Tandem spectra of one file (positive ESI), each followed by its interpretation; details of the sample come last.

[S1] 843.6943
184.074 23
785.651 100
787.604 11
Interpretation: Probably PC O-40:3, C48H92NO7P, as [M+NH4]+. This scan alone may not settle the call. RT = 434 s.
Peak assignments: m/z 184.074 C5H15NO4P+; m/z 785.651 C45H90N2O6P+ (C3H6O lost)

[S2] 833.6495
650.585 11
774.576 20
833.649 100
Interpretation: [M+Na]+ of SM 42:3;O2, C47H91N2O6P. RT = 439 s.
Peak assignments: m/z 774.576 C44H82NNaO6P+ (C3H9N lost); m/z 833.649 precursor

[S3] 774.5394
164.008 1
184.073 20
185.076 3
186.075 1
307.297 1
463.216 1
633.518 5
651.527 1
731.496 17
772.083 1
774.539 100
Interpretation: Best ion formula, uncertain: C43H78NNaO7P+. Class: Glycerophospholipids. This scan alone may not settle the call. RT = 436 s.
Peak assignments: m/z 164.008 C2H8NNaO4P+; m/z 731.496 C41H73NaO7P+ (C2H5N lost); m/z 774.539 precursor

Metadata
Species: Homo sapiens
Clinical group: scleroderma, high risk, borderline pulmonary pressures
Treatment: peak exercise
Material: plasma
Method: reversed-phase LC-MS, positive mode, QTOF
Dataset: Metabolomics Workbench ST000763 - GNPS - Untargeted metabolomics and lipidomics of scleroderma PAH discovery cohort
